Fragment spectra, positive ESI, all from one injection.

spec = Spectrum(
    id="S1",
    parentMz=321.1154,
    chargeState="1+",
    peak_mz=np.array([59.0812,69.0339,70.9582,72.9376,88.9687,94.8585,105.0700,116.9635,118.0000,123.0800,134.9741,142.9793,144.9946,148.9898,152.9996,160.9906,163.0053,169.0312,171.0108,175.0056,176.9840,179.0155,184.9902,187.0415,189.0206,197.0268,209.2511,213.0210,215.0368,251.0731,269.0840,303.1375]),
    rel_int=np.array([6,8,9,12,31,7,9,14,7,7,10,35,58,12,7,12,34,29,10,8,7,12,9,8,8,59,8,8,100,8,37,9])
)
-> Likely iron adduct ion: FeC16H25O3+. Retention 52 s.

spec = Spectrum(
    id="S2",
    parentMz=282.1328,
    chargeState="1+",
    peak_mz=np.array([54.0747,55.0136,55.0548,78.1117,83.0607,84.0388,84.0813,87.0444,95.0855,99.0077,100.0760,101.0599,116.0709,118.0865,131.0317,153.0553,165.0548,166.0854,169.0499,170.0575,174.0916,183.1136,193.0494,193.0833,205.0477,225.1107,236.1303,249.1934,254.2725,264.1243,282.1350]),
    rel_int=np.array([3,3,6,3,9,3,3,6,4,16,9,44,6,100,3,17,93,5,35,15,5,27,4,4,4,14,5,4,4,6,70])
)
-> Tentative composition C14H20NO5+. Retention 60 s.
Peak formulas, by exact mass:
m/z 55.0548 C4H7+
m/z 87.0444 C4H7O2+ (loss of C10H13NO3)
m/z 99.0077 C4H3O3+ (loss of C10H17NO2)
m/z 100.0760 C5H10NO+ (loss of C9H10O4)
m/z 101.0599 C5H9O2+ (loss of C9H11NO3)
m/z 116.0709 C5H10NO2+ (loss of C9H10O3)
m/z 118.0865 C5H12NO2+ (loss of C9H8O3)
m/z 153.0553 C8H9O3+ (loss of C6H11NO2)
m/z 165.0548 C9H9O3+ (loss of C5H11NO2)
m/z 169.0499 C8H9O4+ (loss of C6H11NO)
m/z 170.0575 C8H10O4+•
m/z 174.0916 C11H12NO+ (loss of C3H8O4)
m/z 193.0494 C10H9O4+ (loss of C4H11NO)
m/z 264.1243 C14H18NO4+ (loss of H2O)
m/z 282.1350 C14H20NO5+ (precursor)

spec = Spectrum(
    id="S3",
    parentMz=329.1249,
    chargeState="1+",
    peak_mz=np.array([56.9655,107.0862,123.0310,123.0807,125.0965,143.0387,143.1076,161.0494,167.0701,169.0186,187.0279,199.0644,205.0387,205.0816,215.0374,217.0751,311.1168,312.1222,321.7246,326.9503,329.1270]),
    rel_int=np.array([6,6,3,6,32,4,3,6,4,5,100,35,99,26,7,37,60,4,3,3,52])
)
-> Small ions: 125.0965 C8H13O+, 123.0807 C8H11O+, 107.0862 C8H11+. Formula: undetermined. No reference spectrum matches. Retention 51 s.

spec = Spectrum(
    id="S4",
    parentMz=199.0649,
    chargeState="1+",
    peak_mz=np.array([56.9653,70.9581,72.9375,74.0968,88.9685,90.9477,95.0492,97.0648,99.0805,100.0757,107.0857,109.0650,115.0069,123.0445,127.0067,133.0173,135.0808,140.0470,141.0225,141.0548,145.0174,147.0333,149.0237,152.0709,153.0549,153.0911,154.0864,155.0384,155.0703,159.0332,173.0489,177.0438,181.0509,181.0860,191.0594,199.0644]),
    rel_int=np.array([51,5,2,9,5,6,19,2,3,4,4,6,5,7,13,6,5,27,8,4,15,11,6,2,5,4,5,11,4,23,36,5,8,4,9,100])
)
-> Small ions: 154.0864 C8H12NO2+, 135.0808 C9H11O+, 123.0445 C7H7O2+, 109.0650 C7H9O+, 107.0857 C8H11+, 95.0492 C6H7O+. Formula: undetermined. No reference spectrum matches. Retention 52 s.

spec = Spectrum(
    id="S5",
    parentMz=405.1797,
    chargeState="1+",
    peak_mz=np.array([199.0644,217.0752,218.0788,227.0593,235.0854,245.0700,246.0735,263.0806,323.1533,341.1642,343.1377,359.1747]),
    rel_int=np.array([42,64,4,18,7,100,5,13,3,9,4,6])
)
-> Formula candidates: C15H35O8P2+ 0.31; C16H29N4O6S+ 0.12. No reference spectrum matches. Retention 50 s.

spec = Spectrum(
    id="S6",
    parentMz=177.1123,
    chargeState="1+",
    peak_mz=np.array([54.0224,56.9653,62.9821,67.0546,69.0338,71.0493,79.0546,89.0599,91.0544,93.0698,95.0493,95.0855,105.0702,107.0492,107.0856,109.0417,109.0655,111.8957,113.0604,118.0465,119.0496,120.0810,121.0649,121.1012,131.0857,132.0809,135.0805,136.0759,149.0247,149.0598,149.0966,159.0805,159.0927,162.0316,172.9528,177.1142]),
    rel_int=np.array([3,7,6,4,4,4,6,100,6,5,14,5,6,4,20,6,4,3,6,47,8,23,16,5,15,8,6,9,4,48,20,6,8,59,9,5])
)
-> The ion at 89.0599 would be the monomer if this is a proton-bound dimer. Small ions: 132.0809 C9H10N+, 120.0810 C8H10N+, 89.0599 C4H9O2+. Formula: undetermined. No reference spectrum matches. Retention 53 s.

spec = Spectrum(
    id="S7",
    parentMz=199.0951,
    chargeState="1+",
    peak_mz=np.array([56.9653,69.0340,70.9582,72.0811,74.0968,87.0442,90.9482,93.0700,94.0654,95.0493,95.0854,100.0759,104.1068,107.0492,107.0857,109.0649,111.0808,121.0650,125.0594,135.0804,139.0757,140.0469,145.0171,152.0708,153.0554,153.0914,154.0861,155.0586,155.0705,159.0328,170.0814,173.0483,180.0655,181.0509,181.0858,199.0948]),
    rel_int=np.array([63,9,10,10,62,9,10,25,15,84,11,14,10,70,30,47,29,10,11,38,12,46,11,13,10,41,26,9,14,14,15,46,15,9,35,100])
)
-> Precursor loses H2O to 181.0858. Small ions: 170.0814 C8H12NO3+, 155.0705 C8H11O3+, 153.0914 C9H13O2+, 153.0554 C8H9O3+, 152.0708 C8H10NO2+, 135.0804 C9H11O+, 121.0650 C8H9O+, 111.0808 C7H11O+, 109.0649 C7H9O+, 107.0857 C8H11+, 107.0492 C7H7O+, 95.0854 C7H11+, 95.0493 C6H7O+, 94.0654 C6H8N+, 93.0700 C7H9+, 87.0442 C4H7O2+, 69.0340 C4H5O+. Formula: undetermined. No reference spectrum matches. Retention 58 s.

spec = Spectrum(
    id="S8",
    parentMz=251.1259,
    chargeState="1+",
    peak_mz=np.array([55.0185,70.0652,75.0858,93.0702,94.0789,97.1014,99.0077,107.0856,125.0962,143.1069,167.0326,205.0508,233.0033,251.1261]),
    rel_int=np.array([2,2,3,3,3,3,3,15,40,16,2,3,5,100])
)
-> Small ions: 143.1069 C8H15O2+, 125.0962 C8H13O+, 107.0856 C8H11+, 99.0077 C4H3O3+, 97.1014 C7H13+, 93.0702 C7H9+, 70.0652 C4H8N+, 55.0185 C3H3O+. Formula: undetermined. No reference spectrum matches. Retention 56 s.

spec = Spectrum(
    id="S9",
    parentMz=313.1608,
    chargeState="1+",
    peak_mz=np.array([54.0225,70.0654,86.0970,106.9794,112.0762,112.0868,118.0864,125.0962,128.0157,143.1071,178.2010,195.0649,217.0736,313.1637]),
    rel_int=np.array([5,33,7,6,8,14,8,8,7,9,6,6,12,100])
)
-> Small ions: 143.1071 C8H15O2+, 125.0962 C8H13O+, 118.0864 C5H12NO2+, 112.0868 C5H10N3+, 112.0762 C6H10NO+, 86.0970 C5H12N+, 70.0654 C4H8N+. Formula: undetermined. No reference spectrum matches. Retention 58 s.

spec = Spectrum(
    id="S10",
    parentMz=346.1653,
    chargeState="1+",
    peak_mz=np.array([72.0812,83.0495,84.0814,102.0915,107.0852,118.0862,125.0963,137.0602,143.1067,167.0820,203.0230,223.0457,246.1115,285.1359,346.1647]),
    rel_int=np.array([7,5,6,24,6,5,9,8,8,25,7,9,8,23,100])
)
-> Tentative composition C19H24NO5+. This spectrum alone may not be enough to confirm it. Retention 56 s.
Peak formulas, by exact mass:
m/z 83.0495 C5H7O+
m/z 107.0852 C8H11+
m/z 125.0963 C8H13O+
m/z 137.0602 C8H9O2+
m/z 143.1067 C8H15O2+
m/z 285.1359 C17H19NO3+•
m/z 346.1647 C19H24NO5+ (precursor)

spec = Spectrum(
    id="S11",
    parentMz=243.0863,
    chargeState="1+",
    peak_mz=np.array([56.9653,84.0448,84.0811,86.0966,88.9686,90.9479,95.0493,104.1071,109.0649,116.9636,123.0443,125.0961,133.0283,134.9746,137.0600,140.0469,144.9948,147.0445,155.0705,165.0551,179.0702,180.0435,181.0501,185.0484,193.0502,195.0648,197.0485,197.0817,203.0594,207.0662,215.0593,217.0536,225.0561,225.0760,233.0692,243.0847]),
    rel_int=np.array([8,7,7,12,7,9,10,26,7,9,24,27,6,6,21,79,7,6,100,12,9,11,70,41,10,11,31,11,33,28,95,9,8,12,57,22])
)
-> Precursor loses H2O to 225.0760, 2 H2O to 207.0662, CH2O2 to 197.0817. Small ions: 155.0705 C8H11O3+, 125.0961 C8H13O+, 123.0443 C7H7O2+, 109.0649 C7H9O+, 95.0493 C6H7O+, 84.0811 C5H10N+, 84.0448 C4H6NO+. Formula: undetermined. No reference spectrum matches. Retention 60 s.

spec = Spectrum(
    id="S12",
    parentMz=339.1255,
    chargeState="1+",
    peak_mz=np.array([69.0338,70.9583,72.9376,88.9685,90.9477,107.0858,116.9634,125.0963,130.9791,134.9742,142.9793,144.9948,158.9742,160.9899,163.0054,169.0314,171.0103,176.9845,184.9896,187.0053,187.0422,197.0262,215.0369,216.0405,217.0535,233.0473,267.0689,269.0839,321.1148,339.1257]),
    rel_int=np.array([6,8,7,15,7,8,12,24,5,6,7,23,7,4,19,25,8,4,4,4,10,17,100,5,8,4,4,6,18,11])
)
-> Likely iron adduct ion: FeC16H27O4+. Retention 50 s.

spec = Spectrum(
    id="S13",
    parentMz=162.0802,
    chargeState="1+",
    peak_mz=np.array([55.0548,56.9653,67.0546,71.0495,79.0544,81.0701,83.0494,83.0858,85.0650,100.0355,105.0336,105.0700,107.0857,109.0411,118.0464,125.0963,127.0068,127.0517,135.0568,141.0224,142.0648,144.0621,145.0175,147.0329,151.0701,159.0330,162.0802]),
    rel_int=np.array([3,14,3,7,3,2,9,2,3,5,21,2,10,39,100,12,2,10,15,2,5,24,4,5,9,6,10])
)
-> Formula: undetermined. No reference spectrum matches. Retention 53 s.

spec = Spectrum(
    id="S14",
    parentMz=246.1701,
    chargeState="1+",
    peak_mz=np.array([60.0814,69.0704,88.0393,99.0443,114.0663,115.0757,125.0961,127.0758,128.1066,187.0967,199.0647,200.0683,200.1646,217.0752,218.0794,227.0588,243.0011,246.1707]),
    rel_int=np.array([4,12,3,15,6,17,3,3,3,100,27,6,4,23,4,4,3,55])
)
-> Likely formula C12H24NO4 ([M]+, ion C12H24NO4+). Class: Organonitrogen compounds. Retention 60 s.
Peak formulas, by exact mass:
m/z 60.0814 C3H10N+ (loss of C9H14O4)
m/z 69.0704 C5H9+ (loss of C7H15NO4)
m/z 99.0443 C5H7O2+ (loss of C7H17NO2)
m/z 115.0757 C6H11O2+ (loss of C6H13NO2)
m/z 187.0967 C9H15O4+ (loss of C3H9N)
m/z 246.1707 C12H24NO4+ (precursor)

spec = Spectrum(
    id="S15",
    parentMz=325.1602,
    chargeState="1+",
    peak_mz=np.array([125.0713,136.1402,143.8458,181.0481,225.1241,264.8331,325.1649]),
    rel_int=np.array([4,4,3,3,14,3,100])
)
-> Small ions: 125.0713 C6H9N2O+. Formula candidates: C12H25N2O8+ 0.12. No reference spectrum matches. Retention 59 s.

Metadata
Organism or sample type: Homo sapiens
Acquired on: Q Exactive
Extract: 50% ethanol
Swab type: S2
Method: C18 RP-UHPLC Q Exactive positive
Material: feces
Project: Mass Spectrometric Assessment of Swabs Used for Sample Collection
